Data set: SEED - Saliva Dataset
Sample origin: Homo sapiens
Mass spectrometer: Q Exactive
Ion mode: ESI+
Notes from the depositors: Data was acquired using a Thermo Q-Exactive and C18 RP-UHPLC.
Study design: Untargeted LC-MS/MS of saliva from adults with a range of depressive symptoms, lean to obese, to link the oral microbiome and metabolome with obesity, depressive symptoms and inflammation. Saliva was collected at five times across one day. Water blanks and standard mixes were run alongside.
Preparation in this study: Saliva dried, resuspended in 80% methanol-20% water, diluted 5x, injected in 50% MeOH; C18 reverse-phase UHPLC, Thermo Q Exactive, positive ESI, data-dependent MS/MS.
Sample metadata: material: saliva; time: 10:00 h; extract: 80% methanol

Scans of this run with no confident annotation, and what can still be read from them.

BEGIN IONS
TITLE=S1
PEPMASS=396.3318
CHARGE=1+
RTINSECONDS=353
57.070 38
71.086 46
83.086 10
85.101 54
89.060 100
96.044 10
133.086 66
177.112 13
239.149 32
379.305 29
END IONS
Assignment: Tentatively 2-[2-[2-[2-(2-decoxyethoxy)ethoxy]ethoxy]ethoxy]ethanol, CCCCCCCCCCOCCOCCOCCOCCOCCO or a related isomer (C20H42O6, [M+NH4]+).
Peaks:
379.305 C20H43O6+
239.149 C10H23O6+
177.112 C8H17O4+
133.086 C6H13O3+
89.060 C4H9O2+
85.101 C6H13+
83.086 C6H11+
71.086 C5H11+
57.070 C4H9+
Ranked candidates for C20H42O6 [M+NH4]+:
0.52 2-[2-[2-[2-(2-decoxyethoxy)ethoxy]ethoxy]ethoxy]ethanol, CCCCCCCCCCOCCOCCOCCOCCOCCO
0.06 CCCCC(C)CCCCOCCOCCOCCOCCOCCO
0.05 CCCCCCC(C)CCOCCOCCOCCOCCOCCO
0.04 CC(C)CCCCCCCOCCOCCOCCOCCOCCO
0.04 CCCCCC(C)CCCOCCOCCOCCOCCOCCO
0.29 something else

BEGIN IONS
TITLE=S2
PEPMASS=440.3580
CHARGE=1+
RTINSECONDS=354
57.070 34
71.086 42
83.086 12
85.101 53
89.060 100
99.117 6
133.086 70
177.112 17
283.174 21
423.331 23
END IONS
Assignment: Tentatively CCCCCCCCCCOCCOCCOCCOCCOCCOCCO or a related isomer (C22H46O7, [M+NH4]+).
Peaks:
423.331 C22H47O7+
283.174 C12H27O7+
177.112 C8H17O4+
133.086 C6H13O3+
99.117 C7H15+
89.060 C4H9O2+
85.101 C6H13+
83.086 C6H11+
71.086 C5H11+
57.070 C4H9+
Ranked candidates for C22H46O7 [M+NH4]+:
0.64 CCCCCCCCCCOCCOCCOCCOCCOCCOCCO
0.06 CC(C)CCCCCCCOCCOCCOCCOCCOCCOCCO
0.30 something else

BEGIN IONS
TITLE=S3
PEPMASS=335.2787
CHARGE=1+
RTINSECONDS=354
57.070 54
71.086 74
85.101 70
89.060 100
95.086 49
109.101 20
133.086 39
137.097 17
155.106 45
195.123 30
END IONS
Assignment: Tentatively 2-[2-[2-(2-decoxyethoxy)ethoxy]ethoxy]ethanol, CCCCCCCCCCOCCOCCOCCOCCO or a related isomer (C18H38O5, [M+H]+).
Peaks:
195.123 C8H19O5+
155.106 C9H15O2+
137.097 C9H13O+
109.101 C8H13+
95.086 C7H11+
85.101 C6H13+
71.086 C5H11+
57.070 C4H9+
Ranked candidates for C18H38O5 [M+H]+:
0.65 2-[2-[2-(2-decoxyethoxy)ethoxy]ethoxy]ethanol, CCCCCCCCCCOCCOCCOCCOCCO
0.35 something else

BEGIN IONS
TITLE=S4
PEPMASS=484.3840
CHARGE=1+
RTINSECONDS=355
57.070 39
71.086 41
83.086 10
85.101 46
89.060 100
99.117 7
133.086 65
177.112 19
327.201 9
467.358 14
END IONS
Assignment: Tentatively CCCCCCCCCCOCCOCCOCCOCCOCCOCCOCCO or a related isomer (C24H50O8, [M+NH4]+).
Peaks:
467.358 C24H51O8+
327.201 C14H31O8+
177.112 C8H17O4+
133.086 C6H13O3+
99.117 C7H15+
89.060 C4H9O2+
85.101 C6H13+
83.086 C6H11+
71.086 C5H11+
57.070 C4H9+
Ranked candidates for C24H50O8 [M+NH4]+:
0.68 CCCCCCCCCCOCCOCCOCCOCCOCCOCCOCCO
0.32 something else

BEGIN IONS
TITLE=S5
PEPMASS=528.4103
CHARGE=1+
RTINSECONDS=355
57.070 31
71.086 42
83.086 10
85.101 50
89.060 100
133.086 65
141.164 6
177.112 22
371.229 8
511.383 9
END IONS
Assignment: Likely CCCCCCCCCCOCCOCCOCCOCCOCCOCCOCCOCCO or a close isomer (C26H54O9, [M+NH4]+). Class: Organooxygen compounds.
Peaks:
511.383 C26H55O9+
371.229 C16H35O9+
177.112 C8H17O4+
141.164 C10H21+
133.086 C6H13O3+
89.060 C4H9O2+
85.101 C6H13+
83.086 C6H11+
71.086 C5H11+
57.070 C4H9+
Ranked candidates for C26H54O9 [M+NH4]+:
0.71 CCCCCCCCCCOCCOCCOCCOCCOCCOCCOCCOCCO
0.29 something else

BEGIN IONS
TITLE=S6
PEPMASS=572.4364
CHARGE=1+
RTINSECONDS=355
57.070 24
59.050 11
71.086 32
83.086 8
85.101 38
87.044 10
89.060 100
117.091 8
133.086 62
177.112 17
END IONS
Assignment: Tentatively CCCCCCCCCCOCCOCCOCCOCCOCCOCCOCCOCCOCCO or a related isomer (C28H58O10, [M+NH4]+).
Peaks:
177.112 C8H17O4+
133.086 C6H13O3+
117.091 C6H13O2+
89.060 C4H9O2+
87.044 C4H7O2+
85.101 C6H13+
83.086 C6H11+
71.086 C5H11+
59.050 C3H7O+
57.070 C4H9+
Ranked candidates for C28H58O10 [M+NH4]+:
0.53 CCCCCCCCCCOCCOCCOCCOCCOCCOCCOCCOCCOCCO
0.04 CC(C)CCCCCCCOCCOCCOCCOCCOCCOCCOCCOCCOCCO
0.43 something else

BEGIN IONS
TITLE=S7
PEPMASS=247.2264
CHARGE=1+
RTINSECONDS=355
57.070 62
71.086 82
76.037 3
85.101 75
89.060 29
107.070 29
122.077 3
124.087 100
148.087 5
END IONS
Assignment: Ion formula C14H31O3+; adduct and structure open. Class: Organooxygen compounds.
Peaks:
107.070 C4H11O3+
85.101 C6H13+
71.086 C5H11+
57.070 C4H9+

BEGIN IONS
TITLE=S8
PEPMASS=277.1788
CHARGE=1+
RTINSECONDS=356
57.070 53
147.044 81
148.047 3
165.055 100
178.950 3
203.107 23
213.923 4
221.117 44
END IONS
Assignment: [M+H]+ of C17H24O3, probably 3,5-Di-tert-butyl-4-hydroxycinnamic acid, (E)-, CC(C)(C)c1cc(C=CC(=O)O)cc(C(C)(C)C)c1O.
Peaks:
221.117 C13H17O3+ (*c1cc(C=CC(=O)O)cc(C(C)(C)C)c1O)
203.107 C13H15O2+
165.055 C9H9O3+
147.044 C9H7O2+ coumaroyl acylium
57.070 C4H9+ (*C(C)(C)C)
Ranked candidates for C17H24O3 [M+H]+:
0.71 3,5-Di-tert-butyl-4-hydroxycinnamic acid, (E)-, CC(C)(C)c1cc(C=CC(=O)O)cc(C(C)(C)C)c1O
0.04 6,8-ditert-butyl-2-hydroxy-2,3-dihydrochromen-4-one, CC(C)(C)c1cc2c(c(C(C)(C)C)c1)OC(O)CC2=O
0.25 something else

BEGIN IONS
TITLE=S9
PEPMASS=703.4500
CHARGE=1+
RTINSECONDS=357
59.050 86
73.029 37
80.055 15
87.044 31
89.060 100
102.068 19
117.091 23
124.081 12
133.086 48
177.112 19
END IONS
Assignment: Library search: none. No formula scored well. Small ions: 89.060 C4H9O2+, 87.044 C4H7O2+, 73.029 C3H5O2+, 59.050 C3H7O+.

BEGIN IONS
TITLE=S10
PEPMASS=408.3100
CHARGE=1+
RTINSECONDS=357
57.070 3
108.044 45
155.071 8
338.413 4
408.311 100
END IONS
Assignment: Likely formula C24H41NO4 ([M+H]+, ion C24H42NO4+).
Peaks:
408.311 C24H42NO4+ (precursor)
155.071 C8H11O3+
108.044 C6H6NO+
57.070 C4H9+
Ranked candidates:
0.05 Diisooctyl phthalate, CC(C)CCCCCOC(=O)c1ccccc1C(=O)OCCCCCC(C)C as [M+NH4]+
0.05 Dioctyl Phthalate, CCCCCCCCOC(=O)c1ccccc1C(=O)OCCCCCCCC as [M+NH4]+
0.05 N-[4-[2-(2-dodecoxyethoxy)ethoxy]phenyl]acetamide, CCCCCCCCCCCCOCCOCCOc1ccc(NC(C)=O)cc1 as [M+H]+
0.85 something else

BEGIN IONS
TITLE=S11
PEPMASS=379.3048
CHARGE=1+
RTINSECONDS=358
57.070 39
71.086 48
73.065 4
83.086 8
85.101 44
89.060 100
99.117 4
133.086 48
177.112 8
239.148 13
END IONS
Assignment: Tentatively 2-[2-[2-[2-(2-decoxyethoxy)ethoxy]ethoxy]ethoxy]ethanol, CCCCCCCCCCOCCOCCOCCOCCOCCO or a related isomer (C20H42O6, [M+H]+). Class: Organooxygen compounds.
Peaks:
239.148 C10H23O6+
177.112 C8H17O4+
133.086 C6H13O3+
89.060 C4H9O2+
85.101 C6H13+
83.086 C6H11+
71.086 C5H11+
57.070 C4H9+
Ranked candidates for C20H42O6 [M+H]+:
0.63 2-[2-[2-[2-(2-decoxyethoxy)ethoxy]ethoxy]ethoxy]ethanol, CCCCCCCCCCOCCOCCOCCOCCOCCO
0.03 CCCCCCC(C)CCOCCOCCOCCOCCOCCO
0.34 something else

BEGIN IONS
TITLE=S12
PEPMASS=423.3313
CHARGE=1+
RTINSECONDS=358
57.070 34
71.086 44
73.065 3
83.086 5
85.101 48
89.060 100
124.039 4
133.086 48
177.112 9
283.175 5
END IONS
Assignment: Tentatively CCCCCCCCCCOCCOCCOCCOCCOCCOCCO or a related isomer (C22H46O7, [M+H]+).
Peaks:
283.175 C12H27O7+
177.112 C8H17O4+
133.086 C6H13O3+
89.060 C4H9O2+
85.101 C6H13+
83.086 C6H11+
71.086 C5H11+
57.070 C4H9+
Ranked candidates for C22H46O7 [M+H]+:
0.60 CCCCCCCCCCOCCOCCOCCOCCOCCOCCO
0.40 something else

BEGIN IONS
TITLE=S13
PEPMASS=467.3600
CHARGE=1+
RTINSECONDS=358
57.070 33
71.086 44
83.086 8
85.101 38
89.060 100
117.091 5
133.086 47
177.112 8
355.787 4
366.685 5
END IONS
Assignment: Tentatively CCCCCCCCCCOCCOCCOCCOCCOCCOCCOCCO or a related isomer (C24H50O8, [M+H]+). Class: Organooxygen compounds.
Peaks:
177.112 C8H17O4+
133.086 C6H13O3+
117.091 C6H13O2+
89.060 C4H9O2+
85.101 C6H13+
83.086 C6H11+
71.086 C5H11+
57.070 C4H9+
Ranked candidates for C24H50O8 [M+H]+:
0.56 CCCCCCCCCCOCCOCCOCCOCCOCCOCCOCCO
0.44 something else

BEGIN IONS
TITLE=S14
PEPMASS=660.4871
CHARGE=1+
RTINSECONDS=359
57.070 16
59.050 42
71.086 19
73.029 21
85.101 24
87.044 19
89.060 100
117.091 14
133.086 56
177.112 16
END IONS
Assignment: Tentatively CCCCCCCCCCOCCOCCOCCOCCOCCOCCOCCOCCOCCOCCOCCO or a related isomer (C32H66O12, [M+NH4]+). Class: Organooxygen compounds.
Peaks:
177.112 C8H17O4+
133.086 C6H13O3+
117.091 C6H13O2+
89.060 C4H9O2+
87.044 C4H7O2+
85.101 C6H13+
73.029 C3H5O2+
71.086 C5H11+
59.050 C3H7O+
57.070 C4H9+
Ranked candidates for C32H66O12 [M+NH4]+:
0.58 CCCCCCCCCCOCCOCCOCCOCCOCCOCCOCCOCCOCCOCCOCCO
0.42 something else

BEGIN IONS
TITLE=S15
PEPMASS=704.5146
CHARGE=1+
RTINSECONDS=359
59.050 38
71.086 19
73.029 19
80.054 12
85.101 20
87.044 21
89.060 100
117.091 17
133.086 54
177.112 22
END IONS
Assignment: Likely formula C34H70O13 ([M+NH4]+, ion C34H74NO13+). A better scan would help confirm this.
Peaks:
177.112 C8H17O4+
133.086 C6H13O3+
117.091 C6H13O2+
89.060 C4H9O2+
87.044 C4H7O2+
85.101 C6H13+
73.029 C3H5O2+
71.086 C5H11+
59.050 C3H7O+
Ranked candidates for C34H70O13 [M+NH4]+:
0.48 CCCCCCCCCCOCCOCCOCCOCCOCCOCCOCCOCCOCCOCCOCCOCCO
0.52 something else
